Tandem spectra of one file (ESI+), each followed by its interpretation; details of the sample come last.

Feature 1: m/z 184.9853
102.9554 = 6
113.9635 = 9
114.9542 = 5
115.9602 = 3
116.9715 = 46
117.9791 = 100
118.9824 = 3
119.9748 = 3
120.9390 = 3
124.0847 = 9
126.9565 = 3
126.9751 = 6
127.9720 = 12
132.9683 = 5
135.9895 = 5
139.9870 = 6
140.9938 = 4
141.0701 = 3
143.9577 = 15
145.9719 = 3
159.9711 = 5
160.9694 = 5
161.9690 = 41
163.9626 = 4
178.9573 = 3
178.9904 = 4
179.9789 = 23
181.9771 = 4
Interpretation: Likely inorganic or metal-containing ion. It comes off at 759 s.

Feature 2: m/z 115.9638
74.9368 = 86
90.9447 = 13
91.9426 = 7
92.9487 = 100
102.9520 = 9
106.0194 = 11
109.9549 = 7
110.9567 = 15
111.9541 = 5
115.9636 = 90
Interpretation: Likely inorganic or metal-containing ion. It comes off at 761 s.

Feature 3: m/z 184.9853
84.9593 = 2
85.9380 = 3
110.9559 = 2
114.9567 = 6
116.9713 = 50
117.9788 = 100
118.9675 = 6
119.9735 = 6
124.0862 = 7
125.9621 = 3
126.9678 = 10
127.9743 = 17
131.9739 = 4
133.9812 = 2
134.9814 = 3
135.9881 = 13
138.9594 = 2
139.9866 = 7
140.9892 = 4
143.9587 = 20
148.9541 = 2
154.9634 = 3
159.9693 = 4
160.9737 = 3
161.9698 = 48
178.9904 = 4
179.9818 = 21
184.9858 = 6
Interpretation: Likely inorganic or metal-containing ion. It comes off at 761 s.

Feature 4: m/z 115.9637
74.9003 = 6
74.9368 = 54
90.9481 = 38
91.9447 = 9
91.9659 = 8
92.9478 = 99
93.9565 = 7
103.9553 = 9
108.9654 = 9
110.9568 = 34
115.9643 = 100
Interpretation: Likely inorganic or metal-containing ion. It comes off at 762 s.

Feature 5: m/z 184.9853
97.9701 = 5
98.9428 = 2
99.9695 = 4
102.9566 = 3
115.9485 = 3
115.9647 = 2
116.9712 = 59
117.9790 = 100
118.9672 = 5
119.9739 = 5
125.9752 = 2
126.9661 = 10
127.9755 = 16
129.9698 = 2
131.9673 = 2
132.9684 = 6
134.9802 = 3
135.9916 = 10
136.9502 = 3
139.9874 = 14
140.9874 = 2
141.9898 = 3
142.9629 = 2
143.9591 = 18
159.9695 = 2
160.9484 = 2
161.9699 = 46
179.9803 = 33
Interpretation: Likely inorganic or metal-containing ion. It comes off at 762 s.

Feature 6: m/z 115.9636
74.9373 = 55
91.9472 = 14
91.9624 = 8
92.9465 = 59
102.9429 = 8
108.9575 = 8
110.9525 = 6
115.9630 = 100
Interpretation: Likely inorganic or metal-containing ion. It comes off at 763 s.

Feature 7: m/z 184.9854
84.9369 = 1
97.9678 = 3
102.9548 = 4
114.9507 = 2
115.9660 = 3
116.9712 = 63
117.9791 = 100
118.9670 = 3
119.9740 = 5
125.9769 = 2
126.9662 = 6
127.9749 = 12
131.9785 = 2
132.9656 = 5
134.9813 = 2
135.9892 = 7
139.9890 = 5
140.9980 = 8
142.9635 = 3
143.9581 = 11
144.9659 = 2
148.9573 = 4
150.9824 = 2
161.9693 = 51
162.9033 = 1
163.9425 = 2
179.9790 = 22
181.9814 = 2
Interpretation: Likely inorganic or metal-containing ion. It comes off at 763 s.

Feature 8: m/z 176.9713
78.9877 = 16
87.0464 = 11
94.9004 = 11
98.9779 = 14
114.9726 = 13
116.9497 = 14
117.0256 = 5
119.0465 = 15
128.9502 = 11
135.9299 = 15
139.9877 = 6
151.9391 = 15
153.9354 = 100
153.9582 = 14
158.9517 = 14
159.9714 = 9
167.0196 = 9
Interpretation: Best ion formula, uncertain: CH7O6P2+. Some main peaks are unassigned, so the spectrum may be mixed. It comes off at 764 s.

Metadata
MS platform: maXis
Run type: blank
Title: AMG 500 09202016
